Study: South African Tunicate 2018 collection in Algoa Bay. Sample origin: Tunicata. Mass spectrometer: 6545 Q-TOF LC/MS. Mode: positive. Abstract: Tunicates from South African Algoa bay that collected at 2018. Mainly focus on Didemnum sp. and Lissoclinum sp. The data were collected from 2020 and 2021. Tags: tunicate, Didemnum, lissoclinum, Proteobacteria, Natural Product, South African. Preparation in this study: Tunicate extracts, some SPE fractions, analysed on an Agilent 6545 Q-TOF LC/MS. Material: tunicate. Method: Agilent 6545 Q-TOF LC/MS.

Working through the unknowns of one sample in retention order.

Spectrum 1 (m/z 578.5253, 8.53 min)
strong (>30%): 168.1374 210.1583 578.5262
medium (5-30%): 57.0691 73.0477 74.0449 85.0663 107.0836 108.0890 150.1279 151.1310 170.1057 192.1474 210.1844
By mass alone: 150.1279 C10H16N+, 57.0691 C4H9+. Formula: undetermined. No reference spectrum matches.

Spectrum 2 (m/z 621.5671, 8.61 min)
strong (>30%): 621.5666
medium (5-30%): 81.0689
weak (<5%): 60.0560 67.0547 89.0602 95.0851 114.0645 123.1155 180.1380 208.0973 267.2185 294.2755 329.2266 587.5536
By mass alone: 95.0851 C7H11+, 89.0602 C4H9O2+, 81.0689 C6H9+, 67.0547 C5H7+. Commonly read as 89.0602 (polyethylene glycol unit), though other structures fit. Formula candidates: C37H73N4O3+, score 0.18. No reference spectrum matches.

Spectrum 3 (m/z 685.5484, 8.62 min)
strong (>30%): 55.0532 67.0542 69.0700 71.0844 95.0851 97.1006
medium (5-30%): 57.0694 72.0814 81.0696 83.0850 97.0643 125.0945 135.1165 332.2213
By mass alone: 135.1165 C10H15+, 97.1006 C7H13+, 95.0851 C7H11+, 83.0850 C6H11+, 81.0696 C6H9+, 72.0814 C4H10N+, 69.0700 C5H9+, 67.0542 C5H7+, 57.0694 C4H9+. Formula: undetermined. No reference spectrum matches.

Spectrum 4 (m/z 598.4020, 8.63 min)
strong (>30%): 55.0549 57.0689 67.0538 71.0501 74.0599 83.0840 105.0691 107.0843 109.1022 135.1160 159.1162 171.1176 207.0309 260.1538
By mass alone: 171.1176 C13H15+, 159.1162 C12H15+, 135.1160 C10H15+, 105.0691 C8H9+, 74.0599 C3H8NO+, 67.0538 C5H7+, 57.0689 C4H9+, 55.0549 C4H7+. Formula: undetermined. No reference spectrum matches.

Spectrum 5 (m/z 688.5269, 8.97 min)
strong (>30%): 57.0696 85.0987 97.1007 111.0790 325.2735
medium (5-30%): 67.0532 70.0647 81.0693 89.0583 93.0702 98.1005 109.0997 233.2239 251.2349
Tentative composition C38H75NO7P+.
Peak assignments: 57.0696 C4H9+; 70.0647 C4H8N+; 81.0693 C6H9+; 93.0702 C7H9+; 97.1007 C7H13+; 325.2735 C20H37O3+

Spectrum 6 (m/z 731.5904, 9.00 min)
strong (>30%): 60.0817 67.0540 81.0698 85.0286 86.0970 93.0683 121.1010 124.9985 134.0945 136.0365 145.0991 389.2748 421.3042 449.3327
By mass alone: 121.1010 C9H13+, 86.0970 C5H12N+, 85.0286 C4H5O2+, 81.0698 C6H9+, 67.0540 C5H7+. Commonly read as 85.0286 (the acylcarnitine marker), though other structures fit. Formula: undetermined. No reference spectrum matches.

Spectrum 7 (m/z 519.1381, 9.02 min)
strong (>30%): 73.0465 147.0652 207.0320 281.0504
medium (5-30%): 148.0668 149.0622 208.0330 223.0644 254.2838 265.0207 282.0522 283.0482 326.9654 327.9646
Likely siloxane background ion. Confidence 0.95.

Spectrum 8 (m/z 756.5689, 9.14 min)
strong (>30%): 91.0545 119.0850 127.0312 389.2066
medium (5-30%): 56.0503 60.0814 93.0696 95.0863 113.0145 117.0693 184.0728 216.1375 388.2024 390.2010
By mass alone: 119.0850 C9H11+, 117.0693 C9H9+, 95.0863 C7H11+, 93.0696 C7H9+, 91.0545 C7H7+, 60.0814 C3H10N+, 56.0503 C3H6N+. Commonly read as 91.0545 (benzyl or tropylium), though other structures fit. Formula: undetermined. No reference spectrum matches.

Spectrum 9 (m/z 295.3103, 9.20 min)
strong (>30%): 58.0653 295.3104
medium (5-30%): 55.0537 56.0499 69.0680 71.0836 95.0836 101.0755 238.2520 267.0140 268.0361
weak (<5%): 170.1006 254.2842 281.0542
Ion C19H39N2+, likely [M+H]+ of C19H38N2; structure open. Confidence 0.75.
Peak assignments: 55.0537 C4H7+; 56.0499 C3H6N+; 58.0653 C3H8N+; 238.2520 C16H32N+; 254.2842 C17H36N+; 295.3104 C19H39N2+ (precursor)

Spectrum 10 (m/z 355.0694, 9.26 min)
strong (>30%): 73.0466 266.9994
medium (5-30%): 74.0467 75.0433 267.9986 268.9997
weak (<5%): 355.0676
Likely siloxane background ion. Confidence 0.95.

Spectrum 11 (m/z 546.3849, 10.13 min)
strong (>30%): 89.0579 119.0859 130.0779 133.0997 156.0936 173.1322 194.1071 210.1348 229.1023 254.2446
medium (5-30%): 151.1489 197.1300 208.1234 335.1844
By mass alone: 173.1322 C13H17+, 151.1489 C11H19+, 119.0859 C9H11+. Formula: undetermined. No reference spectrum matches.

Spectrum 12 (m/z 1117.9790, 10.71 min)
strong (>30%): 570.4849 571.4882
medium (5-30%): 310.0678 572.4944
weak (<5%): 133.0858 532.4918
Tentative composition C70H130N2NaO6+. Another ion of the same compound would help confirm this. Some main peaks are unassigned, so the spectrum may be mixed.

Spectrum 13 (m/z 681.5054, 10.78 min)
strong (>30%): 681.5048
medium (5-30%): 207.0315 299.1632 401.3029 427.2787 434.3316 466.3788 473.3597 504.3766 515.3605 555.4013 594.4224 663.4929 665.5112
Precursor loses H2O to 663.4929. Formula: undetermined. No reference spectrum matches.

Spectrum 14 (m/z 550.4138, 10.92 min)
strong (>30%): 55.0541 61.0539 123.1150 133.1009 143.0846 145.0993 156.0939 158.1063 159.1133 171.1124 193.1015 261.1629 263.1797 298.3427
By mass alone: 143.0846 C11H11+, 133.1009 C10H13+, 55.0541 C4H7+. Formula: undetermined. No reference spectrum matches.

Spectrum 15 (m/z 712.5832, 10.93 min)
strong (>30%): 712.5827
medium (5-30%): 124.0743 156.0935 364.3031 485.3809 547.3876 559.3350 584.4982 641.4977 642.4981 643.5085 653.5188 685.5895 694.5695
Precursor loses H2O to 694.5695. Formula: undetermined. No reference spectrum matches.
